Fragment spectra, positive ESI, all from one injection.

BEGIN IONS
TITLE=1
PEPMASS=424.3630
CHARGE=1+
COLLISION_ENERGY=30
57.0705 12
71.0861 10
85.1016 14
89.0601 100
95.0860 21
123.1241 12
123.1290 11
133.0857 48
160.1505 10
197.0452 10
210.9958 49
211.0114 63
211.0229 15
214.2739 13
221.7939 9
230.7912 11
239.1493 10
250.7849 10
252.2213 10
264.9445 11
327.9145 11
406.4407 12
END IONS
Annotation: Tentative composition C22H50NO6+. A better scan would help confirm this. Retention time: 21.9 min.

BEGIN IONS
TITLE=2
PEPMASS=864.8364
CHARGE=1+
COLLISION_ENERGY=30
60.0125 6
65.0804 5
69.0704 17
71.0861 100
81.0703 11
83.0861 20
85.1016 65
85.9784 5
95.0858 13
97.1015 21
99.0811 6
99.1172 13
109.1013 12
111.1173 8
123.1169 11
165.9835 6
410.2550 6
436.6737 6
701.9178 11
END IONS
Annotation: By mass alone: 123.1169 C9H15+, 111.1173 C8H15+, 109.1013 C8H13+, 99.1172 C7H15+, 97.1015 C7H13+, 95.0858 C7H11+, 85.1016 C6H13+, 83.0861 C6H11+, 81.0703 C6H9+, 71.0861 C5H11+, 69.0704 C5H9+. Retention time: 21.9 min.

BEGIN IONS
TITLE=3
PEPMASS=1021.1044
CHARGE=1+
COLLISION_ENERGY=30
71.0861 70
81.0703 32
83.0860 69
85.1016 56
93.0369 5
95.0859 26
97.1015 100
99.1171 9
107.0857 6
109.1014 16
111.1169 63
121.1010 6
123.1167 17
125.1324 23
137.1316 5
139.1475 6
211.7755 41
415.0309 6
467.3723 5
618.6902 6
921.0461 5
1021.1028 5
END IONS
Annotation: By mass alone: 125.1324 C9H17+, 123.1167 C9H15+, 121.1010 C9H13+, 111.1169 C8H15+, 109.1014 C8H13+, 107.0857 C8H11+, 99.1171 C7H15+, 97.1015 C7H13+, 95.0859 C7H11+, 85.1016 C6H13+, 83.0860 C6H11+, 81.0703 C6H9+, 71.0861 C5H11+. Retention time: 22.0 min.

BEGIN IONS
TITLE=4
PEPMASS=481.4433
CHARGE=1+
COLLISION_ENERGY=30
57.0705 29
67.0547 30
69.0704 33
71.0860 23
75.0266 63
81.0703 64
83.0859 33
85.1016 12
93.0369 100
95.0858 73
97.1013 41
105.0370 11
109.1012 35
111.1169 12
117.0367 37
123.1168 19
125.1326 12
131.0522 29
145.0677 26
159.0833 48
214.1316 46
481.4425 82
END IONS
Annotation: By mass alone: 125.1326 C9H17+, 123.1168 C9H15+, 111.1169 C8H15+, 109.1012 C8H13+, 97.1013 C7H13+, 95.0858 C7H11+, 85.1016 C6H13+, 83.0859 C6H11+, 81.0703 C6H9+, 71.0860 C5H11+, 69.0704 C5H9+, 67.0547 C5H7+. Tentative formulas, best first: C31H61OS+ (80% of fragment height). Retention time: 22.0 min.

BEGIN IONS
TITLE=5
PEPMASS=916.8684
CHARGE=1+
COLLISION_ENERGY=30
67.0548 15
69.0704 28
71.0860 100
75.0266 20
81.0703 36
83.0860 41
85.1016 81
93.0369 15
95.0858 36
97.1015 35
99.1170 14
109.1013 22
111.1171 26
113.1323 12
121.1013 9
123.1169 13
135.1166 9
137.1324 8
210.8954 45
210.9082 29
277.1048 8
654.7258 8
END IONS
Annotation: Tentative composition C59H114NO5+. Retention time: 22.0 min.
Assigned peaks: 67.0548 C5H7+; 69.0704 C5H9+; 71.0860 C5H11+; 81.0703 C6H9+; 83.0860 C6H11+; 85.1016 C6H13+; 95.0858 C7H11+; 97.1015 C7H13+; 99.1170 C7H15+; 109.1013 C8H13+; 111.1171 C8H15+; 113.1323 C8H17+; 121.1013 C9H13+; 123.1169 C9H15+; 135.1166 C10H15+; 137.1324 C10H17+

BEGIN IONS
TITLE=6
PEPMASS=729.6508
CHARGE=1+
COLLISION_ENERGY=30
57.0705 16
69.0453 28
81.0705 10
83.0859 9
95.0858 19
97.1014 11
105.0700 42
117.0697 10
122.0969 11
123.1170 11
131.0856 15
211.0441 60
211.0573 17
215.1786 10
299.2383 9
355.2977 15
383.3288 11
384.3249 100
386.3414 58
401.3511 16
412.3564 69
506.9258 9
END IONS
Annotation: By mass alone: 131.0856 C10H11+, 123.1170 C9H15+, 122.0969 C8H12N+, 117.0697 C9H9+, 105.0700 C8H9+, 97.1014 C7H13+, 95.0858 C7H11+, 83.0859 C6H11+, 69.0453 C3H5N2+. Retention time: 22.0 min.

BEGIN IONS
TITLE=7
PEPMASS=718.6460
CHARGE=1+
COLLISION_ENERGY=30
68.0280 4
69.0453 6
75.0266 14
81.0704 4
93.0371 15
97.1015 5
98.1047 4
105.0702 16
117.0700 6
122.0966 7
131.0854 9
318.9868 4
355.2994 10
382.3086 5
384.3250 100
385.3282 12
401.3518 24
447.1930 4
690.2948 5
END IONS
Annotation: By mass alone: 131.0854 C10H11+, 122.0966 C8H12N+, 117.0700 C9H9+, 105.0702 C8H9+. Retention time: 22.0 min.

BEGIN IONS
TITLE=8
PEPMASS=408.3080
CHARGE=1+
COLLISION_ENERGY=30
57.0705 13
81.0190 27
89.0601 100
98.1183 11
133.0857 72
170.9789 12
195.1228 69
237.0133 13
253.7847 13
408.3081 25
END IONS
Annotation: By mass alone: 133.0857 C6H13O3+, 89.0601 C4H9O2+. Commonly read as 133.0857 (polyethylene glycol unit), 89.0601 (polyethylene glycol unit), though other structures fit. The spectrum may be mixed. Retention time: 22.0 min.

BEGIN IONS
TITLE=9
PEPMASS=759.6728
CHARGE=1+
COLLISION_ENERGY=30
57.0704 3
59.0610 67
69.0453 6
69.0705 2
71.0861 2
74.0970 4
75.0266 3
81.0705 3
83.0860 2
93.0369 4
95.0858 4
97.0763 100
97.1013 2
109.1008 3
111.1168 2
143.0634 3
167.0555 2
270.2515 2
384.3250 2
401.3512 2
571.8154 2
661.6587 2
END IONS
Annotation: By mass alone: 97.0763 C5H9N2+, 69.0453 C3H5N2+. The spectrum may be mixed. Retention time: 22.0 min.

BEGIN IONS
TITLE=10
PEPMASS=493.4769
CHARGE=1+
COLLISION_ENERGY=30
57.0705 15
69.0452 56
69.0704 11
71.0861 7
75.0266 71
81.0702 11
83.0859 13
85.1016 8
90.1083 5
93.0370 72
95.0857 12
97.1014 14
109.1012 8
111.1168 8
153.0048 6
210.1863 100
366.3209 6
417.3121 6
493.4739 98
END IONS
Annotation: By mass alone: 111.1168 C8H15+, 109.1012 C8H13+, 97.1014 C7H13+, 95.0857 C7H11+, 85.1016 C6H13+, 83.0859 C6H11+, 81.0702 C6H9+, 71.0861 C5H11+, 69.0704 C5H9+, 69.0452 C3H5N2+. Retention time: 22.0 min.

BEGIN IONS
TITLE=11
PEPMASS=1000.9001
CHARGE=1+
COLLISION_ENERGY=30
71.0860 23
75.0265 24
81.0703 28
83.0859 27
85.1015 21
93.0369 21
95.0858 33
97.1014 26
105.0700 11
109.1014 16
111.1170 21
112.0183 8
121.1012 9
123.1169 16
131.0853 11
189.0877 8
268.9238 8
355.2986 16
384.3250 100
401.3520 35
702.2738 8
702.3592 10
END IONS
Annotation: By mass alone: 131.0853 C10H11+, 123.1169 C9H15+, 121.1012 C9H13+, 111.1170 C8H15+, 109.1014 C8H13+, 105.0700 C8H9+, 97.1014 C7H13+, 95.0858 C7H11+, 85.1015 C6H13+, 83.0859 C6H11+, 81.0703 C6H9+, 71.0860 C5H11+. Retention time: 22.0 min.

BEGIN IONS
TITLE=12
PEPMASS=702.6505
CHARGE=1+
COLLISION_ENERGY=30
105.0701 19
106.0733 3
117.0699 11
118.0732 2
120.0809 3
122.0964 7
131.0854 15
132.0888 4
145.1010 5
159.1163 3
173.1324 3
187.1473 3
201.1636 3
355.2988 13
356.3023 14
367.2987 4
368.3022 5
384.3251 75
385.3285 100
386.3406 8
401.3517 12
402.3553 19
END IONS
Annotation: By mass alone: 145.1010 C11H13+, 131.0854 C10H11+, 122.0964 C8H12N+, 117.0699 C9H9+, 105.0701 C8H9+. The spectrum may be mixed. Retention time: 22.0 min.

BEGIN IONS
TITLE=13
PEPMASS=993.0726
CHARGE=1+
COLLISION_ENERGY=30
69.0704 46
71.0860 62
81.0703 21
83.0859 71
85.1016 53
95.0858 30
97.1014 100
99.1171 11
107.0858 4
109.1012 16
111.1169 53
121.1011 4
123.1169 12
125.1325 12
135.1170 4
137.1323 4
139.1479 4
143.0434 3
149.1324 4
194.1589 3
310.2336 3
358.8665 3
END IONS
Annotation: By mass alone: 125.1325 C9H17+, 123.1169 C9H15+, 111.1169 C8H15+, 109.1012 C8H13+, 99.1171 C7H15+, 97.1014 C7H13+, 95.0858 C7H11+, 85.1016 C6H13+, 83.0859 C6H11+, 81.0703 C6H9+, 71.0860 C5H11+, 69.0704 C5H9+. Retention time: 22.0 min.

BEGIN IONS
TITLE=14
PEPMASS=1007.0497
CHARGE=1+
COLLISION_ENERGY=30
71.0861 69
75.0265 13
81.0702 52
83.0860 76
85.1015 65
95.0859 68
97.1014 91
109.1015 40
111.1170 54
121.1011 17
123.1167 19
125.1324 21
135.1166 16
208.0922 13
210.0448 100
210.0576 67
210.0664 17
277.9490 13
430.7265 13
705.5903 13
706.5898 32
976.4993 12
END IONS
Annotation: By mass alone: 135.1166 C10H15+, 125.1324 C9H17+, 123.1167 C9H15+, 121.1011 C9H13+, 111.1170 C8H15+, 109.1015 C8H13+, 97.1014 C7H13+, 95.0859 C7H11+, 85.1015 C6H13+, 83.0860 C6H11+, 81.0702 C6H9+, 71.0861 C5H11+. Retention time: 22.0 min.

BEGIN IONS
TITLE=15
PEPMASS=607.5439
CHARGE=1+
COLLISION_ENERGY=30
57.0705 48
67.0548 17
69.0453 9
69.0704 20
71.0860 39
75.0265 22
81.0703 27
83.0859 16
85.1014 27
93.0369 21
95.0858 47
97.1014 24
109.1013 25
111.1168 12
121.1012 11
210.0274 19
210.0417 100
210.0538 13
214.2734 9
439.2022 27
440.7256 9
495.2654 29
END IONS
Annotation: By mass alone: 121.1012 C9H13+, 111.1168 C8H15+, 109.1013 C8H13+, 97.1014 C7H13+, 95.0858 C7H11+, 85.1014 C6H13+, 83.0859 C6H11+, 81.0703 C6H9+, 71.0860 C5H11+, 69.0704 C5H9+, 69.0453 C3H5N2+, 67.0548 C5H7+. Retention time: 22.1 min.

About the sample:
Acquired on: Thermo Q Exactive HF-X Orbitrap
This injection: method: reversed phase C30, polarity switching; run type: pooled QC; material: Blood (plasma); sample source: Plasma VLDL Fraction; chromatography: Reversed phase; Thermo Accucore C30 (150 x 2.1 mm, 2.6 µm)
Project: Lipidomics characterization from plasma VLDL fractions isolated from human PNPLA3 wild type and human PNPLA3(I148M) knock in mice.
